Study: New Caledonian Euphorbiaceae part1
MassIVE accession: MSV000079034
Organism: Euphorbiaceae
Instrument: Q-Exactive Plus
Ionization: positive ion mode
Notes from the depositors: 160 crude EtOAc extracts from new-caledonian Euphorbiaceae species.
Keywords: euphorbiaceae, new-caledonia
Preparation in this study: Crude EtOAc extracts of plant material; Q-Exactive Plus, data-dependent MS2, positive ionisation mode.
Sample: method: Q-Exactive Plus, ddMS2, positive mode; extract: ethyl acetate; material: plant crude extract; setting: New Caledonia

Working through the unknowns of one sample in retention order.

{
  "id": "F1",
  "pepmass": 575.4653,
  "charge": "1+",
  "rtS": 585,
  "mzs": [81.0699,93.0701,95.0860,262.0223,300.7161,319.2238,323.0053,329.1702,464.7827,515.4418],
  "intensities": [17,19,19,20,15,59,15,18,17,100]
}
Small ions: 95.0860 C7H11+, 93.0701 C7H9+, 81.0699 C6H9+.

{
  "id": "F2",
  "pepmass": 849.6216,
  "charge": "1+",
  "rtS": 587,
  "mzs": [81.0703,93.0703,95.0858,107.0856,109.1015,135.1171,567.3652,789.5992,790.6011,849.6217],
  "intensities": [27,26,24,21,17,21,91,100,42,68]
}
Small ions: 135.1171 C10H15+, 109.1015 C8H13+, 107.0856 C8H11+, 95.0858 C7H11+, 93.0703 C7H9+, 81.0703 C6H9+.

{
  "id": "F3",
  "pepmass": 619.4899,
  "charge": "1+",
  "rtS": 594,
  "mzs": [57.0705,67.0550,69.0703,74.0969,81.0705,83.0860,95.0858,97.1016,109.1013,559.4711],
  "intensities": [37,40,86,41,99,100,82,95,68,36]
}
Small ions: 109.1013 C8H13+, 97.1016 C7H13+, 95.0858 C7H11+, 83.0860 C6H11+, 81.0705 C6H9+, 74.0969 C4H12N+, 69.0703 C5H9+, 67.0550 C5H7+, 57.0705 C4H9+.

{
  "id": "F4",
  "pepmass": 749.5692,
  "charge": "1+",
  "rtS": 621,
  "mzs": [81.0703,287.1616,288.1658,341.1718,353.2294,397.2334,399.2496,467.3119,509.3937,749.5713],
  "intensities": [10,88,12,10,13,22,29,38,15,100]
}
Small ions: 81.0703 C6H9+.

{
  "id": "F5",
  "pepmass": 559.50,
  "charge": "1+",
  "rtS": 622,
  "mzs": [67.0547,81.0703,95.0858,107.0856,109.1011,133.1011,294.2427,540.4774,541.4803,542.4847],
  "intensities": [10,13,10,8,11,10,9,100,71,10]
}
Small ions: 133.1011 C10H13+, 109.1011 C8H13+, 107.0856 C8H11+, 95.0858 C7H11+, 81.0703 C6H9+, 67.0547 C5H7+.

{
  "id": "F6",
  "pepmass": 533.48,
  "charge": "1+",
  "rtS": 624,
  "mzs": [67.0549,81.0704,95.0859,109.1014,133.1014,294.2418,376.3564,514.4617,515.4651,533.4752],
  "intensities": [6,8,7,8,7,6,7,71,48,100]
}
Small ions: 133.1014 C10H13+, 109.1014 C8H13+, 95.0859 C7H11+, 81.0704 C6H9+, 67.0549 C5H7+.

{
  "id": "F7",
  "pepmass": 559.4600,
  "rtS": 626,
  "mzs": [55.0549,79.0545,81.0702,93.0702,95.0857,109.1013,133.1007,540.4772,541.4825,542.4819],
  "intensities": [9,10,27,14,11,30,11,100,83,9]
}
Small ions: 133.1007 C10H13+, 109.1013 C8H13+, 95.0857 C7H11+, 93.0702 C7H9+, 81.0702 C6H9+, 79.0545 C6H7+, 55.0549 C4H7+.

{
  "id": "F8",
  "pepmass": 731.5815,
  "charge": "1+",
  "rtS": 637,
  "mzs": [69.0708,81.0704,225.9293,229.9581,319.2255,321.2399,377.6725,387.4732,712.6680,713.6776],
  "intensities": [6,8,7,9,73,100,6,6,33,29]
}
Small ions: 81.0704 C6H9+, 69.0708 C5H9+.

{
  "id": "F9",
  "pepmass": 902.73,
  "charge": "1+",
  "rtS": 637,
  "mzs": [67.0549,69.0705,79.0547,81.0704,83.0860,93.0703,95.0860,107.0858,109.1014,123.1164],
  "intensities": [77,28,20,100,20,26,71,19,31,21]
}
Ion formula probably C57H98NaO6+.

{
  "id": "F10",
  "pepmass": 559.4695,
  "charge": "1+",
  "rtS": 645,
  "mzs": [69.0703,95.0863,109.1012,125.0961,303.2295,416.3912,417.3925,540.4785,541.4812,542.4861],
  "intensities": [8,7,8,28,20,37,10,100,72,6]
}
Small ions: 109.1012 C8H13+, 95.0863 C7H11+, 69.0703 C5H9+.

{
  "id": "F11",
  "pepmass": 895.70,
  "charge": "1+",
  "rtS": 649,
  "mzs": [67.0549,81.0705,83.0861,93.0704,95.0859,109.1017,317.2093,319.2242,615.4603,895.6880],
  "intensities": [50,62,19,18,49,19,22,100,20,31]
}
Small ions: 109.1017 C8H13+, 95.0859 C7H11+, 93.0704 C7H9+, 83.0861 C6H11+, 81.0705 C6H9+, 67.0549 C5H7+.
